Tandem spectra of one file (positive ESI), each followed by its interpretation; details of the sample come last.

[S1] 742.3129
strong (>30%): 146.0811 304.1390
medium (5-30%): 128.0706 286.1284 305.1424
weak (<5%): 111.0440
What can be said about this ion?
Tentative formulas, best first: C31H52NO19+ 0.90. Assuming C31H52NO19+: fragment formulas: 304.1390 C13H22NO7+, 286.1284 C13H20NO6+, 111.0440 C6H7O2+. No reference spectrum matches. Eluted at 136 s.

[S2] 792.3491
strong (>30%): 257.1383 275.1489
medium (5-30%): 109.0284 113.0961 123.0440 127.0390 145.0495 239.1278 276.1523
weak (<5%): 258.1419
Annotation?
By mass alone: 127.0390 C6H7O3+, 109.0284 C6H5O2+. No formula scored well. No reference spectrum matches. Eluted at 174 s.

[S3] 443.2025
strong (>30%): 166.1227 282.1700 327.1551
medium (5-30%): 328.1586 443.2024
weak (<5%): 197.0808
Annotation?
Tentative formulas, best first: C20H31N2O9+ 0.58. Assuming C20H31N2O9+: assigned ions: 327.1551 C15H23N2O6+, 282.1700 C15H24NO4+, 197.0808 C10H13O4+, 166.1227 C10H16NO+. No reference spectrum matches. Eluted at 177 s.

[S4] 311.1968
strong (>30%): 311.1966 [precursor]
medium (5-30%): 196.1207 [C10H16N2O2+•] 293.1495
weak (<5%): 123.0804 [C8H11O+] 154.0737 [C7H10N2O2+•] 178.0861 [C10H12NO2+] 195.1128 [C10H15N2O2+] 196.0970 [C10H14NO3+] 210.1365 213.1233 [C10H17N2O3+ (loss of C6H10O)] 265.1909 [C15H25N2O2+ (loss of CH2O2)] 275.1392 293.1858 [C16H25N2O3+ (loss of H2O)] 294.1338
Which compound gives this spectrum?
Tentative composition C16H27N2O4+. (p = 0.71). Eluted at 165 s.

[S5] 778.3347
strong (>30%): 243.1227 [C12H19O5+] 261.1332 [C12H21O6+]
medium (5-30%): 109.0284 [C6H5O2+] 123.0440 [C7H7O2+] 127.0389 [C6H7O3+] 145.0495 [C6H9O4+] 225.1121 [C12H17O4+] 262.1366
weak (<5%): 244.1260
Annotation?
Tentative composition C31H56NO21+. (p = 0.68). Eluted at 141 s.

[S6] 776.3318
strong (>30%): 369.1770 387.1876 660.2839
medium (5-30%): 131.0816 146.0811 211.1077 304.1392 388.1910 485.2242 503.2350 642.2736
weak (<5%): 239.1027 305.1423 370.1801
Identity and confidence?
By mass alone: 146.0811 C6H12NO3+, 131.0816 C5H11N2O2+. No formula scored well. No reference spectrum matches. Eluted at 130 s.

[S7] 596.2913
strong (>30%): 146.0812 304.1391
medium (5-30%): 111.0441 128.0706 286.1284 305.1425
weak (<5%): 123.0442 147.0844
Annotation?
Tentative formulas, best first: C26H46NO14+ 0.84. Assuming C26H46NO14+: peaks explained: 304.1391 C13H22NO7+, 286.1284 C13H20NO6+, 111.0441 C6H7O2+. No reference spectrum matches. Eluted at 179 s.

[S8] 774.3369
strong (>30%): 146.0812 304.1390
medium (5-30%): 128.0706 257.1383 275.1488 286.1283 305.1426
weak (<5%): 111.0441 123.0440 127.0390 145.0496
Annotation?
By mass alone: 146.0812 C6H12NO3+, 128.0706 C6H10NO2+. No formula scored well. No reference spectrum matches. Eluted at 175 s.

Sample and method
Organism or sample type: Streptomyces sp.
Acquired on: Q Exactive
Time: 14 days
Material: culture extract
Medium: ISP-2 agar
Extract: methanol
Method: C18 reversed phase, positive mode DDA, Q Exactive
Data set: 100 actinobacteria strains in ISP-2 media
